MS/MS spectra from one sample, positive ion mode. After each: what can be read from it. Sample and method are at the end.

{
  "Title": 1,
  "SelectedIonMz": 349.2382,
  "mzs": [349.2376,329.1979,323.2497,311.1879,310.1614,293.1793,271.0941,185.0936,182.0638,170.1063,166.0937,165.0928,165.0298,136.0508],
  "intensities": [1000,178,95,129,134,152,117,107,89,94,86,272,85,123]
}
Best ion formula, uncertain: C21H33O4+. A better scan would help confirm this. Retention time: 9.1 min.

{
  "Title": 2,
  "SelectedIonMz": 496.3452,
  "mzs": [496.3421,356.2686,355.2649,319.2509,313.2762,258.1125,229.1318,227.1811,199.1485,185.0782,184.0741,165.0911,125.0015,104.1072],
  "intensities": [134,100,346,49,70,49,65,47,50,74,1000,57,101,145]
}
Best ion formula, uncertain: C24H51NO7P+. Likely class: Glycerophospholipids. A better scan would help confirm this. Retention time: 9.1 min.
Annotated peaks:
- m/z 496.3421 precursor
- m/z 355.2649 C17H40O5P+ (loss of C7H11NO2)
- m/z 227.1811 C17H23+
- m/z 199.1485 C15H19+
- m/z 165.0911 C10H13O2+
- m/z 125.0015 C2H6O4P+
- m/z 104.1072 C5H14NO+

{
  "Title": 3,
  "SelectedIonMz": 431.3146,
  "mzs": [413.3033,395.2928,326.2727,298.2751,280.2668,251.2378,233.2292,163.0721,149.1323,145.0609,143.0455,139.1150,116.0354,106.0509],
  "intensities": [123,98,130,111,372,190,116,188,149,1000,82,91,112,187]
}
[M+H]+ of C22H42N2O6; a weak lead is N-3-hydroxy-13-methyl-hexadecanoyl glycyl-serine, CC(C)CCCCCCCCCCCC(O)CC(=O)NCC(=O)NC(CO)C(=O)O or something close to it. Likely class: Carboxylic acids and derivatives. Retention time: 9.2 min.
Annotated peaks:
- m/z 413.3033 C22H41N2O5+ (loss of H2O)
- m/z 395.2928 C22H39N2O4+ (loss of 2 H2O)
- m/z 326.2727 C19H36NO3+ (loss of C3H7NO3)
- m/z 298.2751 C18H36NO2+ (loss of C4H7NO4)
- m/z 251.2378 C17H31O+ (loss of C5H12N2O5)
- m/z 163.0721 C5H11N2O4+
- m/z 149.1323 C11H17+
- m/z 145.0609 C5H9N2O3+
- m/z 143.0455 C5H7N2O3+
- m/z 116.0354 C4H6NO3+
- m/z 106.0509 C3H8NO3+
Ranked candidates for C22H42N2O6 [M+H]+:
- N-3-hydroxy-13-methyl-hexadecanoyl glycyl-serine, CC(C)CCCCCCCCCCCC(O)CC(=O)NCC(=O)NC(CO)C(=O)O, p=61%
- CCCCCCCCCCCCCCC(O)CC(=O)NCC(=O)NC(CO)C(=O)O (in silico), p=4%
- something else, p=35%

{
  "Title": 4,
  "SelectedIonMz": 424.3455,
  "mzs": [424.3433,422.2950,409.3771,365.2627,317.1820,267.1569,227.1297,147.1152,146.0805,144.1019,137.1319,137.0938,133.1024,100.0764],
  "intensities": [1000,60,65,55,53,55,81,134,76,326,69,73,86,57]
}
Best ion formula, uncertain: C25H46NO4+. A better scan would help confirm this. Retention time: 9.2 min.
Annotated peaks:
- m/z 424.3433 precursor
- m/z 267.1569 C15H23O4+ (loss of C10H23N)
- m/z 227.1297 C12H19O4+ (loss of C13H27N)
- m/z 147.1152 C11H15+
- m/z 146.0805 C6H12NO3+
- m/z 144.1019 C7H14NO2+
- m/z 137.1319 C10H17+
- m/z 133.1024 C10H13+
- m/z 100.0764 C5H10NO+

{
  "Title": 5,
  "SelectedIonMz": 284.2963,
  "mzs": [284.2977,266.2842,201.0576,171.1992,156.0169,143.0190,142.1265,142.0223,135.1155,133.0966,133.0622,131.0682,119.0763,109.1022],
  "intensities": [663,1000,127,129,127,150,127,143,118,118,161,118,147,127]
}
Best ion formula, uncertain: C18H38NO+. Much of the strong signal is not assigned to this ion. Retention time: 9.3 min.

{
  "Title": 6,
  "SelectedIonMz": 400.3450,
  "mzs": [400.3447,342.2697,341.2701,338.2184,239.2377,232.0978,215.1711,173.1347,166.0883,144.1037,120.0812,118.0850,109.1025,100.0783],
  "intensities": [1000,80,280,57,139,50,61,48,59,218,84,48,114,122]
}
Best ion formula, uncertain: C23H46NO4+. Retention time: 9.6 min.

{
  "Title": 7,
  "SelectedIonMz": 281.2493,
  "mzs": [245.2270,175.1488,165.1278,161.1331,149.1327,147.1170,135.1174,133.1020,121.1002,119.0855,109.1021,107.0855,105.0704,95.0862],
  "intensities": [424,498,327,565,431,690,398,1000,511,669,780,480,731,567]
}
Likely formula C18H32O2 ([M+H]+, ion C18H33O2+). Retention time: 9.6 min.
Annotated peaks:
- m/z 245.2270 C18H29+ (loss of 2 H2O)
- m/z 165.1278 C11H17O+ (loss of C7H16O)
- m/z 149.1327 C11H17+ (loss of C7H16O2)
- m/z 147.1170 C11H15+ (loss of C7H18O2)
- m/z 135.1174 C10H15+ (loss of C8H18O2)
- m/z 133.1020 C10H13+ (loss of C8H20O2)
- m/z 121.1002 C9H13+ (loss of C9H20O2)
- m/z 119.0855 C9H11+ (loss of C9H22O2)
- m/z 109.1021 C8H13+ (loss of C10H20O2)
- m/z 107.0855 C8H11+ (loss of C10H22O2)
- m/z 105.0704 C8H9+ (loss of C10H24O2)
- m/z 95.0862 C7H11+ (loss of C11H22O2)

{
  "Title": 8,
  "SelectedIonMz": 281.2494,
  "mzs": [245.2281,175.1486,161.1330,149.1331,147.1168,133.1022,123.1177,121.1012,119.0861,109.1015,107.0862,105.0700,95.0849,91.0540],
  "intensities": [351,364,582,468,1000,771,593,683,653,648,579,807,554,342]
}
Best ion formula, uncertain: C18H33O2+. A better scan would help confirm this. Retention time: 9.6 min.
Annotated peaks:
- m/z 245.2281 C18H29+ (loss of 2 H2O)
- m/z 149.1331 C11H17+ (loss of C7H16O2)
- m/z 147.1168 C11H15+ (loss of C7H18O2)
- m/z 133.1022 C10H13+ (loss of C8H20O2)
- m/z 123.1177 C9H15+ (loss of C9H18O2)
- m/z 121.1012 C9H13+ (loss of C9H20O2)
- m/z 119.0861 C9H11+ (loss of C9H22O2)
- m/z 109.1015 C8H13+ (loss of C10H20O2)
- m/z 107.0862 C8H11+ (loss of C10H22O2)
- m/z 105.0700 C8H9+ (loss of C10H24O2)
- m/z 95.0849 C7H11+ (loss of C11H22O2)
- m/z 91.0540 C7H7+ (loss of C11H26O2)

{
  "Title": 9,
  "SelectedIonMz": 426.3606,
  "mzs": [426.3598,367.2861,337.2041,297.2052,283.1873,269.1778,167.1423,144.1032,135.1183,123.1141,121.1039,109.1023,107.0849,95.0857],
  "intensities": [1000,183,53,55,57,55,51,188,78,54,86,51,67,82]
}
Best ion formula, uncertain: C25H48NO4+. Retention time: 9.8 min.
Annotated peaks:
- m/z 426.3598 precursor
- m/z 367.2861 C22H39O4+ (loss of C3H9N)
- m/z 297.2052 C17H29O4+ (loss of C8H19N)
- m/z 283.1873 C16H27O4+ (loss of C9H21N)
- m/z 269.1778 C15H25O4+ (loss of C10H23N)
- m/z 167.1423 C11H19O+
- m/z 144.1032 C7H14NO2+
- m/z 135.1183 C10H15+
- m/z 109.1023 C8H13+
- m/z 107.0849 C8H11+
- m/z 95.0857 C7H11+

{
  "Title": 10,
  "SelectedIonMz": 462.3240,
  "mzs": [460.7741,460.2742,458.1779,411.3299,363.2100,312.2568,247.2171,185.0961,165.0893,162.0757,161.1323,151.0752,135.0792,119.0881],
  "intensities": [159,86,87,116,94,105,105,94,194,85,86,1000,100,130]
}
Composition C27H44NO5+; not identified further. A better scan would help confirm this. Retention time: 9.8 min.
Annotated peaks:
- m/z 312.2568 C18H34NO3+ (loss of C9H10O2)
- m/z 185.0961 C13H13O+
- m/z 165.0893 C10H13O2+
- m/z 162.0757 C6H12NO4+
- m/z 161.1323 C12H17+
- m/z 151.0752 C9H11O2+
- m/z 135.0792 C9H11O+

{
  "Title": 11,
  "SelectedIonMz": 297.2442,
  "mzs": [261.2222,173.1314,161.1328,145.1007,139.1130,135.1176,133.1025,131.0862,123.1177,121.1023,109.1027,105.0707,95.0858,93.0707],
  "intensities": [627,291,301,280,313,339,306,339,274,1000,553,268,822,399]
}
Best ion formula, uncertain: C18H33O3+. Retention time: 9.9 min.
Annotated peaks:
- m/z 261.2222 C18H29O+ (loss of 2 H2O)
- m/z 161.1328 C12H17+ (loss of C6H16O3)
- m/z 145.1007 C11H13+ (loss of C7H20O3)
- m/z 139.1130 C9H15O+ (loss of C9H18O2)
- m/z 135.1176 C10H15+ (loss of C8H18O3)
- m/z 133.1025 C10H13+ (loss of C8H20O3)
- m/z 131.0862 C10H11+ (loss of C8H22O3)
- m/z 123.1177 C9H15+ (loss of C9H18O3)
- m/z 121.1023 C9H13+ (loss of C9H20O3)
- m/z 109.1027 C8H13+ (loss of C10H20O3)
- m/z 105.0707 C8H9+ (loss of C10H24O3)
- m/z 95.0858 C7H11+
- m/z 93.0707 C7H9+

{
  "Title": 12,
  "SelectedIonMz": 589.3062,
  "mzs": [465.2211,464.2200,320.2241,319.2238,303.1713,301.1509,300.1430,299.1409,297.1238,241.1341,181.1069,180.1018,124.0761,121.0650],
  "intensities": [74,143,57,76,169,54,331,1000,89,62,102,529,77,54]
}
[M+H]+ of C33H40N4O6; a weak lead is C=CC1=C(C)C(Cc2[nH]c(Cc3[nH]c(C=C4NC(=O)C(C)=C4CC)c(C)c3CCC(=O)O)c(CCC(=O)O)c2C)NC1=O or something close to it. Retention time: 10.0 min.
Annotated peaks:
- m/z 465.2211 C30H29N2O3+ (loss of C3H12N2O3)
- m/z 320.2241 C19H30NO3+
- m/z 301.1509 C12H21N4O5+
- m/z 241.1341 C15H17N2O+
- m/z 180.1018 C10H14NO2+
- m/z 124.0761 C7H10NO+
- m/z 121.0650 C8H9O+

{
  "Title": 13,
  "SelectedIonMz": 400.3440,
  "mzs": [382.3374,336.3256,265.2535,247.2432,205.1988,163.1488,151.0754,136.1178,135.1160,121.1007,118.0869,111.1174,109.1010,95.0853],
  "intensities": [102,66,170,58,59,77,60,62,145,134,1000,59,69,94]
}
Best ion formula, uncertain: C23H46NO4+. Retention time: 10.1 min.
Annotated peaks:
- m/z 336.3256 C22H42NO+ (loss of CH2O2 + H2O)
- m/z 265.2535 C18H33O+ (loss of C5H13NO3)
- m/z 163.1488 C12H19+
- m/z 151.0754 C9H11O2+
- m/z 135.1160 C10H15+
- m/z 121.1007 C9H13+
- m/z 118.0869 C5H12NO2+
- m/z 111.1174 C8H15+
- m/z 109.1010 C8H13+
- m/z 95.0853 C7H11+

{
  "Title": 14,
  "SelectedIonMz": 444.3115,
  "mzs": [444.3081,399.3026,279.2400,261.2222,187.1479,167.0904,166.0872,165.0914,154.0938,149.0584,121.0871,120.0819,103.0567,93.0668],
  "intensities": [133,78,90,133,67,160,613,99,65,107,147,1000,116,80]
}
Likely formula C27H41NO4 ([M+H]+, ion C27H42NO4+). Retention time: 10.1 min.
Annotated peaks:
- m/z 444.3081 precursor
- m/z 261.2222 C18H29O+ (loss of C9H13NO3)
- m/z 187.1479 C14H19+
- m/z 166.0872 C9H12NO2+
- m/z 165.0914 C10H13O2+
- m/z 149.0584 C9H9O2+
- m/z 120.0819 C8H10N+

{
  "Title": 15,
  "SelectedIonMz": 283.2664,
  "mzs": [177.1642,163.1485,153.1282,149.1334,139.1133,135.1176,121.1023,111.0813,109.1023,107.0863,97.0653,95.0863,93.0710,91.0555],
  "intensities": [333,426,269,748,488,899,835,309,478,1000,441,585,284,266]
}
Best ion formula, uncertain: C18H35O2+. Another ion of the same compound would help confirm this. Retention time: 10.3 min.
Annotated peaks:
- m/z 153.1282 C10H17O+ (loss of C8H18O)
- m/z 149.1334 C11H17+ (loss of C7H18O2)
- m/z 139.1133 C9H15O+ (loss of C9H20O)
- m/z 135.1176 C10H15+ (loss of C8H20O2)
- m/z 121.1023 C9H13+ (loss of C9H22O2)
- m/z 111.0813 C7H11O+ (loss of C11H24O)
- m/z 109.1023 C8H13+ (loss of C10H22O2)
- m/z 107.0863 C8H11+ (loss of C10H24O2)
- m/z 97.0653 C6H9O+ (loss of C12H26O)
- m/z 95.0863 C7H11+ (loss of C11H24O2)
- m/z 93.0710 C7H9+ (loss of C11H26O2)
- m/z 91.0555 C7H7+ (loss of C11H28O2)

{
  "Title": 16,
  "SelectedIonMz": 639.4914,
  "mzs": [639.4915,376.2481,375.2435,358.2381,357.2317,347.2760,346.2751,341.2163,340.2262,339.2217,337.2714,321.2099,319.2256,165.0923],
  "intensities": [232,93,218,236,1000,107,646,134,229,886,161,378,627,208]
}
Best ion formula, uncertain: C36H67N2O7+. The call may need more than this one scan. Retention time: 10.3 min.
Annotated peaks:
- m/z 639.4915 precursor
- m/z 346.2751 C22H36NO2+
- m/z 165.0923 C10H13O2+
Ranked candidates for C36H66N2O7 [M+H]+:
- CC(C)CCCCCCCC=CCCC(=O)OC(CCCCCCCCCCC(C)C)CC(=O)NCC(=O)NC(CO)C(=O)O, p=16%
- CCCCCC=CCCCCCCCC(=O)OC(CCCCCCCC)CCCCCCC(=O)NCC(=O)NC(CO)C(=O)O, p=6%
- something else, p=78%

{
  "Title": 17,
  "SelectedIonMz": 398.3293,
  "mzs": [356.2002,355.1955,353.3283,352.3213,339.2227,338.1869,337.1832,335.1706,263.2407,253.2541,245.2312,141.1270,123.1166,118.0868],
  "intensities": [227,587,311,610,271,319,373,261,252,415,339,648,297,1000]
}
Best ion formula, uncertain: C23H44NO4+. A better scan would help confirm this. Much of the strong signal is not assigned to this ion. Retention time: 10.4 min.

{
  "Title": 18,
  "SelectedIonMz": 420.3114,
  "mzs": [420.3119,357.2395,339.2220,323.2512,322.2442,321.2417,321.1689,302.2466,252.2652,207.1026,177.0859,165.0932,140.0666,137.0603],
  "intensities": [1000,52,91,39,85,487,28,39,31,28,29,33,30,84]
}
Best ion formula, uncertain: C23H43NNaO4+. Another ion of the same compound would help confirm this. Retention time: 10.4 min.
Annotated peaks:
- m/z 420.3119 precursor
- m/z 207.1026 C12H15O3+
- m/z 140.0666 C5H11NNaO2+
- m/z 137.0603 C8H9O2+

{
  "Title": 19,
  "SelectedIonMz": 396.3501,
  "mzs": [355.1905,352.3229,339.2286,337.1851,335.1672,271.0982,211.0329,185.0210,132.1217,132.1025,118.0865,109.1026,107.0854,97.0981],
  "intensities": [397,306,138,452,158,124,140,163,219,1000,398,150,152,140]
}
Best ion formula, uncertain: C24H46NO3+. A better scan would help confirm this. Much of the strong signal is not assigned to this ion. Retention time: 10.4 min.

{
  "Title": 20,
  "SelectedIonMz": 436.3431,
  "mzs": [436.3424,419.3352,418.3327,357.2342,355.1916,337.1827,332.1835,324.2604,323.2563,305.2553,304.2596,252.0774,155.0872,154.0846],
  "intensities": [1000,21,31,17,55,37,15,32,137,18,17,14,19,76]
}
Best ion formula, uncertain: C24H47NNaO4+. Another ion of the same compound would help confirm this. Retention time: 10.4 min.
Annotated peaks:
- m/z 436.3424 precursor
- m/z 418.3327 C24H45NNaO3+ (loss of H2O)
- m/z 304.2596 C18H35NNaO+ (loss of C6H12O3)

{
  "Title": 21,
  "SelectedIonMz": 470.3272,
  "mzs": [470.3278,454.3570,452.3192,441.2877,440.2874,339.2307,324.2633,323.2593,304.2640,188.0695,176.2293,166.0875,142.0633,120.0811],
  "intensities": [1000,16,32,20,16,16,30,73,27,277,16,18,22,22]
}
Best ion formula, uncertain: C29H44NO4+. Retention time: 10.5 min.
Annotated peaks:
- m/z 470.3278 precursor
- m/z 452.3192 C29H42NO3+ (loss of H2O)
- m/z 339.2307 C23H31O2+ (loss of C6H13NO2)
- m/z 323.2593 C20H35O3+ (loss of C9H9NO)
- m/z 304.2640 C20H34NO+ (loss of C9H10O3)
- m/z 188.0695 C11H10NO2+
- m/z 166.0875 C9H12NO2+
- m/z 142.0633 C10H8N+
- m/z 120.0811 C8H10N+

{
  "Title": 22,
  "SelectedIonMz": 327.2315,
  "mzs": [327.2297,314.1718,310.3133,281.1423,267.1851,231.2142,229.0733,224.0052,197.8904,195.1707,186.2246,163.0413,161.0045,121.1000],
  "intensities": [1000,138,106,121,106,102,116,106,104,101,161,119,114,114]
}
Best ion formula, uncertain: C20H32NaO2+. A better scan would help confirm this. Retention time: 10.5 min.

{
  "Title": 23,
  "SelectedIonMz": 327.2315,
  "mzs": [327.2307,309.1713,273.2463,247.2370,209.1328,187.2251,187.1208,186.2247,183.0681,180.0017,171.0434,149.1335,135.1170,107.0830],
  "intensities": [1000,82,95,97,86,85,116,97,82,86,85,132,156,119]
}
Best ion formula, uncertain: C20H32NaO2+. A better scan would help confirm this. Retention time: 10.6 min.

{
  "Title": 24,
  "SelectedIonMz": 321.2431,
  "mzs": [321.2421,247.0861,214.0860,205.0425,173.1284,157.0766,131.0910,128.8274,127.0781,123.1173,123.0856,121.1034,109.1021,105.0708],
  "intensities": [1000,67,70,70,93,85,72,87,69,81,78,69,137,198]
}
Best ion formula, uncertain: C18H34NaO3+. Another ion of the same compound would help confirm this. Retention time: 10.6 min.

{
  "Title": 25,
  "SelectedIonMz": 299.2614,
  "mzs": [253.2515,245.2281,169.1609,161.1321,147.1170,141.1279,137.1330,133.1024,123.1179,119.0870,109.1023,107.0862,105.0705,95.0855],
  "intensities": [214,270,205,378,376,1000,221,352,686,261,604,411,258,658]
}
[M+H]+ of C18H34O3; best candidate, uncertain: 10-Oxooctadecanoic acid, CCCCCCCCC(=O)CCCCCCCCC(=O)O. A better scan would help confirm this. Retention time: 10.6 min.
Annotated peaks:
- m/z 253.2515 C17H33O+ (loss of CH2O2)
- m/z 245.2281 C18H29+ (loss of 3 H2O)
- m/z 161.1321 C12H17+ (loss of C6H18O3)
- m/z 147.1170 C11H15+ (loss of C7H20O3)
- m/z 141.1279 C9H17O+ (loss of C9H18O2)
- m/z 137.1330 C10H17+ (loss of C8H18O3)
- m/z 133.1024 C10H13+ (loss of C8H22O3)
- m/z 123.1179 C9H15+ (loss of C9H20O3)
- m/z 119.0870 C9H11+ (loss of C9H24O3)
- m/z 109.1023 C8H13+ (loss of C10H22O3)
- m/z 107.0862 C8H11+ (loss of C10H24O3)
- m/z 105.0705 C8H9+ (loss of C10H26O3)
- m/z 95.0855 C7H11+
Ranked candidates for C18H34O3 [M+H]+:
- 10-Oxooctadecanoic acid, CCCCCCCCC(=O)CCCCCCCCC(=O)O, p=57%
- FA 18:1+1O, CCCCCCCCC1OC1CCCCCCCC(=O)O, p=3%
- something else, p=40%

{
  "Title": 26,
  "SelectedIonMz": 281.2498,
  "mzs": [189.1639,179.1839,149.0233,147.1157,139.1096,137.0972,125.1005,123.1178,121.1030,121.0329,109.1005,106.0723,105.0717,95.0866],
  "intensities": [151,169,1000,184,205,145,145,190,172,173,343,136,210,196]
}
Best ion formula, uncertain: C18H33O2+. A better scan would help confirm this. Much of the strong signal is not assigned to this ion. Retention time: 10.6 min.

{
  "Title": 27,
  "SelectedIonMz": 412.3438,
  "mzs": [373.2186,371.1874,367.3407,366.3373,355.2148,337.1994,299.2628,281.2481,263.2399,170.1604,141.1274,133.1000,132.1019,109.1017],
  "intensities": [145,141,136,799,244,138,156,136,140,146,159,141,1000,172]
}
Best ion formula, uncertain: C24H46NO4+. Retention time: 10.7 min.
Annotated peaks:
- m/z 366.3373 C23H44NO2+ (loss of CH2O2)
- m/z 281.2481 C18H33O2+ (loss of C6H13NO2)
- m/z 263.2399 C18H31O+ (loss of C6H15NO3)
- m/z 141.1274 C9H17O+
- m/z 133.1000 C10H13+
- m/z 132.1019 C6H14NO2+
- m/z 109.1017 C8H13+

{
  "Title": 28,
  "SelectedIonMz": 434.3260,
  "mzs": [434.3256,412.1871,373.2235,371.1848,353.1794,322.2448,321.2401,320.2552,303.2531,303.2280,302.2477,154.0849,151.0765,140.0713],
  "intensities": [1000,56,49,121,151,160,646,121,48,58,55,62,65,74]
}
Best ion formula, uncertain: C26H44NO4+. A better scan would help confirm this. Retention time: 10.7 min.
Annotated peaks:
- m/z 434.3256 precursor
- m/z 321.2401 C20H33O3+ (loss of C6H11NO)
- m/z 320.2552 C20H34NO2+ (loss of C6H10O2)
- m/z 303.2531 C17H35O4+ (loss of C9H9N)
- m/z 302.2477 C20H32NO+ (loss of C6H12O3)
- m/z 154.0849 C8H12NO2+
- m/z 151.0765 C9H11O2+
- m/z 140.0713 C7H10NO2+

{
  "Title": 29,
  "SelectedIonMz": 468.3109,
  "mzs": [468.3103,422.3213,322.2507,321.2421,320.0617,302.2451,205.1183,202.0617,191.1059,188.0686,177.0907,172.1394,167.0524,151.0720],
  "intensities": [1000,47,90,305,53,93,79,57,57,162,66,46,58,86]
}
Likely formula C27H43NO4 ([M+Na]+, ion C27H43NNaO4+). Another ion of the same compound would help confirm this. Retention time: 10.8 min.
Annotated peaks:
- m/z 468.3103 precursor
- m/z 322.2507 C21H33NNa+ (loss of C6H10O4)
- m/z 205.1183 C11H18NaO2+
- m/z 151.0720 C7H12NaO2+

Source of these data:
The study covers: Homo sapiens, Rattus norvegicus
Mass spectrometer: maXis
Preparation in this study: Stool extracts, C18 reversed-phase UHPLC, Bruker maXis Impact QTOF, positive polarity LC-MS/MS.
Material: stool
Method: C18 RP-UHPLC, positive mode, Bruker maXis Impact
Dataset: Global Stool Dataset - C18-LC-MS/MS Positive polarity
Tags: Stool
Repository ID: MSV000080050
